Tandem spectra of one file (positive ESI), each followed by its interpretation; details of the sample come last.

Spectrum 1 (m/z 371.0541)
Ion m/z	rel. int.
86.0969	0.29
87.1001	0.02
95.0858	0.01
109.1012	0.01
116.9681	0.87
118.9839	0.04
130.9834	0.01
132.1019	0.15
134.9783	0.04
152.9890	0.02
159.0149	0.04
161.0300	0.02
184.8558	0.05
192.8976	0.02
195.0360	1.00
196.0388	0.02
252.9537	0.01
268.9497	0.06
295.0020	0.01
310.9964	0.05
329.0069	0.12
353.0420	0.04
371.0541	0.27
Likely metal adduct ion. tR 6.1 min.

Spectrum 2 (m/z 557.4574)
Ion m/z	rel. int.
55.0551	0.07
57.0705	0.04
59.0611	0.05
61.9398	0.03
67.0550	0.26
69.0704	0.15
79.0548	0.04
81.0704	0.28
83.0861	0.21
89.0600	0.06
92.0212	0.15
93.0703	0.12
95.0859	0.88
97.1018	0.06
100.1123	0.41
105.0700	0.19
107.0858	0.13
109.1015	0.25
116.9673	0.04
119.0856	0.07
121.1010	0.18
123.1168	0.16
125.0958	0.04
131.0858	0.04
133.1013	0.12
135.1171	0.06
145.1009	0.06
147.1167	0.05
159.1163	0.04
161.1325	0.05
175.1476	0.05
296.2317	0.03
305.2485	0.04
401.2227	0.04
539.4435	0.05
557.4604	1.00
Tentative composition C36H61O4+. This scan alone may not settle the call. tR 6.1 min.
Assigned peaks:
- 557.4604 C36H61O4+ (precursor)
- 305.2485 C20H33O2+
- 175.1476 C13H19+
- 161.1325 C12H17+
- 159.1163 C12H15+
- 147.1167 C11H15+
- 145.1009 C11H13+
- 135.1171 C10H15+
- 133.1013 C10H13+
- 131.0858 C10H11+
- 125.0958 C8H13O+
- 123.1168 C9H15+
- 121.1010 C9H13+
- 119.0856 C9H11+
- 109.1015 C8H13+
- 107.0858 C8H11+
- 105.0700 C8H9+
- 97.1018 C7H13+
- 95.0859 C7H11+
- 93.0703 C7H9+
- 83.0861 C6H11+
- 81.0704 C6H9+
- 79.0548 C6H7+
- 69.0704 C5H9+
- 67.0550 C5H7+
- 57.0705 C4H9+
- 55.0551 C4H7+

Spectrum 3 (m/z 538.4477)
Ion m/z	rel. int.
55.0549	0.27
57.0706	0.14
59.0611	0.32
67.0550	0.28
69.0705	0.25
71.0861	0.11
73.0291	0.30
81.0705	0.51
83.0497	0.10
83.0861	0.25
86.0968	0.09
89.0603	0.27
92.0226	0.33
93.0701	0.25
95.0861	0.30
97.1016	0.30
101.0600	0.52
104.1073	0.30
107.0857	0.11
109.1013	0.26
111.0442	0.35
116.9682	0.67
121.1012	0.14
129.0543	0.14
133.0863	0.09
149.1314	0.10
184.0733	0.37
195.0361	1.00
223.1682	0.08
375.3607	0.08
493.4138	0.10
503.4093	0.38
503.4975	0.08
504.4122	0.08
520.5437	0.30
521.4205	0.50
Low-mass fragments fit 133.0863 C6H13O3+, 121.1012 C9H13+, 111.0442 C6H7O2+, 109.1013 C8H13+, 107.0857 C8H11+, 104.1073 C5H14NO+, 101.0600 C5H9O2+, 97.1016 C7H13+, 95.0861 C7H11+, 93.0701 C7H9+, 89.0603 C4H9O2+, 86.0968 C5H12N+, 83.0861 C6H11+, 83.0497 C5H7O+, 81.0705 C6H9+, 73.0291 C3H5O2+, 71.0861 C5H11+, 69.0705 C5H9+, 59.0611 C2H7N2+. Often a marker: 104.1073 (choline), 89.0603 (polyethylene glycol unit); isomers are possible. tR 6.1 min.

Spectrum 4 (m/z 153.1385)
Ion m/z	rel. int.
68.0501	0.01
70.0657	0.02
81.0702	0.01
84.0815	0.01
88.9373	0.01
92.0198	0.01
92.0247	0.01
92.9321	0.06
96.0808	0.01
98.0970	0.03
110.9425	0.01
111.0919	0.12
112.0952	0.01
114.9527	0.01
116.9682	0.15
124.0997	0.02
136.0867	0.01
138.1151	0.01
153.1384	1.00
The ion is C9H17N2+. tR 6.1 min.

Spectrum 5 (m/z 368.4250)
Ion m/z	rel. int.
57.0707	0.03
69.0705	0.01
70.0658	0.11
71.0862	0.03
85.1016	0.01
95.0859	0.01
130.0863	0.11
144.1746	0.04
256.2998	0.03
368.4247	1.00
Tentative composition C25H54N+. tR 6.1 min.

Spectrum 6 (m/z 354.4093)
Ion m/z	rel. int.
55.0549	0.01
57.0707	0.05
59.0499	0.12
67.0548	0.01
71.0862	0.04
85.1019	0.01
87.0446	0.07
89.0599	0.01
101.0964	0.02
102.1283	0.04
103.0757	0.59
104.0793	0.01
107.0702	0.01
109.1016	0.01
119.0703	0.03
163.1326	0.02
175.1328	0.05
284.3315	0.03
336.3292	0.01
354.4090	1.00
Low-mass fragments fit 103.0757 C5H11O2+, 102.1283 C6H16N+, 87.0446 C4H7O2+, 71.0862 C5H11+. tR 6.1 min.

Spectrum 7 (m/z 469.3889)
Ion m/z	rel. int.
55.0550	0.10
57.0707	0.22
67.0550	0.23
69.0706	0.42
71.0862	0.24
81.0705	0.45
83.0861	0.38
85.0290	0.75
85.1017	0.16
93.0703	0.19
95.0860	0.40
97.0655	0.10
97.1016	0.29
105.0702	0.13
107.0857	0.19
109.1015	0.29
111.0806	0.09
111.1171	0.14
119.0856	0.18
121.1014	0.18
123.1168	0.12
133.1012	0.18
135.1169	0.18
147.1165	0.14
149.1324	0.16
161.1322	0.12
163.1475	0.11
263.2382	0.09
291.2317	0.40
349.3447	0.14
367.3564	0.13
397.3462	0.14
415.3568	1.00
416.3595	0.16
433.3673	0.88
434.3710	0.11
Tentative composition C28H53O5+. This scan alone may not settle the call. tR 6.2 min.
Assigned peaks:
- 433.3673 C28H49O3+
- 415.3568 C28H47O2+
- 397.3462 C28H45O+
- 263.2382 C18H31O+
- 161.1322 C12H17+
- 149.1324 C11H17+
- 147.1165 C11H15+
- 135.1169 C10H15+
- 133.1012 C10H13+
- 123.1168 C9H15+
- 121.1014 C9H13+
- 119.0856 C9H11+
- 111.1171 C8H15+
- 111.0806 C7H11O+
- 109.1015 C8H13+
- 107.0857 C8H11+
- 105.0702 C8H9+
- 97.1016 C7H13+
- 97.0655 C6H9O+
- 95.0860 C7H11+
- 93.0703 C7H9+
- 85.1017 C6H13+
- 85.0290 C4H5O2+
- 83.0861 C6H11+
- 81.0705 C6H9+
- 71.0862 C5H11+
- 69.0706 C5H9+
- 67.0550 C5H7+
- 57.0707 C4H9+
- 55.0550 C4H7+

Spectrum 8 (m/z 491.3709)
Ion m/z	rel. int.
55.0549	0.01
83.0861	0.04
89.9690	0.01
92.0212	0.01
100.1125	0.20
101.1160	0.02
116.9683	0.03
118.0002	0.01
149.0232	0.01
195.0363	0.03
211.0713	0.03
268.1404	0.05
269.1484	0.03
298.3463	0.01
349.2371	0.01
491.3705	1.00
Tentative composition C28H52NaO5+. This ion alone may not settle the call. tR 6.2 min.

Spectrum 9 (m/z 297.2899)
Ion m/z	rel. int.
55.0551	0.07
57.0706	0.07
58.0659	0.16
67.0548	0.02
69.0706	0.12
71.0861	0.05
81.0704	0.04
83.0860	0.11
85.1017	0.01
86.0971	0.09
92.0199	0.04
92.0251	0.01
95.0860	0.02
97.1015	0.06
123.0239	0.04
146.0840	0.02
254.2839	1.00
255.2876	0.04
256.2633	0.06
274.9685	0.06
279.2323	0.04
[M+H]+ of C18H36N2O; a weak lead is [(Z)-heptadec-8-enyl]urea, CCCCCCCCC=CCCCCCCCNC(N)=O or something close to it. tR 6.2 min.
Assigned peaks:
- 256.2633 C16H34NO+
- 254.2839 C17H36N+
- 97.1015 C7H13+
- 86.0971 C5H12N+
- 83.0860 C6H11+
- 81.0704 C6H9+
- 71.0861 C5H11+
- 69.0706 C5H9+
- 58.0659 C3H8N+
- 57.0706 C4H9+
- 55.0551 C4H7+
Candidates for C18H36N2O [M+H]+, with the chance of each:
- [(Z)-heptadec-8-enyl]urea, CCCCCCCCC=CCCCCCCCNC(N)=O: 0.53
- none of these: 0.47

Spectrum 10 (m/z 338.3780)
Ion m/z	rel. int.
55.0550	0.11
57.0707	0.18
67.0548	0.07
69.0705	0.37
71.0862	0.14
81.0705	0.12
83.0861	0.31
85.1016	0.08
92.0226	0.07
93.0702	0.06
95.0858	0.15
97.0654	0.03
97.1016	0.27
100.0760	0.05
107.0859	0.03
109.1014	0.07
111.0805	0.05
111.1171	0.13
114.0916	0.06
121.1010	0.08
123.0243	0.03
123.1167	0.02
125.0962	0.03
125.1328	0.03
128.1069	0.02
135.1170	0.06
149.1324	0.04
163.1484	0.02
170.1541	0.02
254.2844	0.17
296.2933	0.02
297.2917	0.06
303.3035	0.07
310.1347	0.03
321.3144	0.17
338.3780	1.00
Likely formula C23H47N ([M+H]+, ion C23H48N+). tR 6.2 min.
Assigned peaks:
- 338.3780 C23H48N+ (precursor)
- 254.2844 C17H36N+
- 125.1328 C9H17+
- 123.1167 C9H15+
- 111.1171 C8H15+
- 109.1014 C8H13+
- 97.1016 C7H13+
- 95.0858 C7H11+
- 85.1016 C6H13+
- 83.0861 C6H11+
- 81.0705 C6H9+
- 71.0862 C5H11+
- 69.0705 C5H9+
- 67.0548 C5H7+
- 57.0707 C4H9+
- 55.0550 C4H7+
Candidates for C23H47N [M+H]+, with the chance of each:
- tricos-14-en-1-amine, CCCCCCCCC=CCCCCCCCCCCCCCN: 0.30
- 2-heptadecyl-6-methylpiperidine, CCCCCCCCCCCCCCCCCC1CCCC(C)N1: 0.04
- none of these: 0.66

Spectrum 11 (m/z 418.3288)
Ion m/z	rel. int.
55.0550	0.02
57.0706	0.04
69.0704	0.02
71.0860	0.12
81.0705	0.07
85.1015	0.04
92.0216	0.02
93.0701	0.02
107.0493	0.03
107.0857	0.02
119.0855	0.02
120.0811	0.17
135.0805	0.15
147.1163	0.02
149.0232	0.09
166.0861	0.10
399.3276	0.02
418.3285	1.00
Likely formula C24H45NO3 ([M+Na]+, ion C24H45NNaO3+). Likely class: Carboxylic acids and derivatives. This ion alone may not settle the call. tR 6.2 min.
Assigned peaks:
- 418.3285 C24H45NNaO3+ (precursor)
- 166.0861 C9H12NO2+
- 147.1163 C11H15+
- 135.0805 C9H11O+
- 120.0811 C8H10N+
- 119.0855 C9H11+
- 107.0857 C8H11+
- 107.0493 C7H7O+
- 93.0701 C7H9+
- 85.1015 C6H13+
- 81.0705 C6H9+
- 71.0860 C5H11+
- 69.0704 C5H9+
- 57.0706 C4H9+
- 55.0550 C4H7+

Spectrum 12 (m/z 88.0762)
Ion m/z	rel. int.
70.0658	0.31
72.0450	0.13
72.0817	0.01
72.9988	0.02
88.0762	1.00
Likely formula C4H9NO ([M+H]+, ion C4H10NO+). tR 6.2 min.
Assigned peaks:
- 88.0762 C4H10NO+ (precursor)
- 72.0450 C3H6NO+
- 70.0658 C4H8N+

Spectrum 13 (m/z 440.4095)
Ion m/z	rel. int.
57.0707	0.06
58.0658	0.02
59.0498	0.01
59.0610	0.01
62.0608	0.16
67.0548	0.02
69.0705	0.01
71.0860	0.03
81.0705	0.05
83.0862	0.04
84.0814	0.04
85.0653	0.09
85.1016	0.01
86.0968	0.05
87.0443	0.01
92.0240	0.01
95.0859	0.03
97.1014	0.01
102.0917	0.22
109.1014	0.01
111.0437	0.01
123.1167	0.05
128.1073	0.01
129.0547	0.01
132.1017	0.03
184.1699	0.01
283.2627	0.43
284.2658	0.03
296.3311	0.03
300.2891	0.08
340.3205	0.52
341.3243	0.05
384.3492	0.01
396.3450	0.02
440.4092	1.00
Likely formula C27H53NO3 ([M+H]+, ion C27H54NO3+). tR 6.2 min.

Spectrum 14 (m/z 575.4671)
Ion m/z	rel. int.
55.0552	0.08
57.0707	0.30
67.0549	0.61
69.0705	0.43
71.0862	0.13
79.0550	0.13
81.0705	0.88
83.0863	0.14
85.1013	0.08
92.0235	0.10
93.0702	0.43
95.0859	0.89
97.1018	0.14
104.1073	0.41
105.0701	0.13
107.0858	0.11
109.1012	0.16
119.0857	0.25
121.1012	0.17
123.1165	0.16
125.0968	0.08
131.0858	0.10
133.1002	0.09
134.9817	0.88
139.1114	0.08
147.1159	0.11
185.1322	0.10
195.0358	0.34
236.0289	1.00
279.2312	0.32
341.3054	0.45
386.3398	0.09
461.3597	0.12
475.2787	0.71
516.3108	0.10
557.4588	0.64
The ion is C36H63O5+. tR 6.3 min.
Assigned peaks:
- 557.4588 C36H61O4+
- 341.3054 C21H41O3+
- 185.1322 C14H17+
- 139.1114 C9H15O+
- 131.0858 C10H11+
- 125.0968 C8H13O+
- 123.1165 C9H15+
- 121.1012 C9H13+
- 119.0857 C9H11+
- 109.1012 C8H13+
- 107.0858 C8H11+
- 105.0701 C8H9+
- 97.1018 C7H13+
- 95.0859 C7H11+
- 93.0702 C7H9+
- 85.1013 C6H13+
- 83.0863 C6H11+
- 81.0705 C6H9+
- 79.0550 C6H7+
- 71.0862 C5H11+
- 69.0705 C5H9+
- 67.0549 C5H7+
- 57.0707 C4H9+
- 55.0552 C4H7+

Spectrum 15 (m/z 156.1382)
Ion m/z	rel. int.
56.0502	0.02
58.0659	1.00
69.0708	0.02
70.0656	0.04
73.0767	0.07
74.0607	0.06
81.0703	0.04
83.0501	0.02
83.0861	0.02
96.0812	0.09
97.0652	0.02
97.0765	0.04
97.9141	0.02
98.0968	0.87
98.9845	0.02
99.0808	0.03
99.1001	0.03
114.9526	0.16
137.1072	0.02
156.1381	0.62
[M+H]+ of C9H17NO; best candidate, uncertain: Triacetonamine, CC1(C)CC(=O)CC(C)(C)N1. tR 6.3 min.
Assigned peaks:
- 156.1381 C9H18NO+ (precursor)
- 98.0968 C6H12N+
- 96.0812 C6H10N+
- 81.0703 C6H9+
- 74.0607 C3H8NO+
- 58.0659 C3H8N+
Candidates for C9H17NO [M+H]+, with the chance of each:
- Triacetonamine, CC1(C)CC(=O)CC(C)(C)N1: 0.66
- none of these: 0.34

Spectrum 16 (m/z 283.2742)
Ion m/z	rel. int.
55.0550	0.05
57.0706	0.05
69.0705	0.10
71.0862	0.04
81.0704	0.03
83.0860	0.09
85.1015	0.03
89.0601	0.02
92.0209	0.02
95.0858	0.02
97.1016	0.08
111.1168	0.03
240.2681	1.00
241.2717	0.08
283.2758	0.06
Likely formula C17H34N2O ([M+H]+, ion C17H35N2O+). tR 6.3 min.

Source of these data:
Sample origin: Homo sapiens
Mass spectrometer: Q-Exactive MS
Study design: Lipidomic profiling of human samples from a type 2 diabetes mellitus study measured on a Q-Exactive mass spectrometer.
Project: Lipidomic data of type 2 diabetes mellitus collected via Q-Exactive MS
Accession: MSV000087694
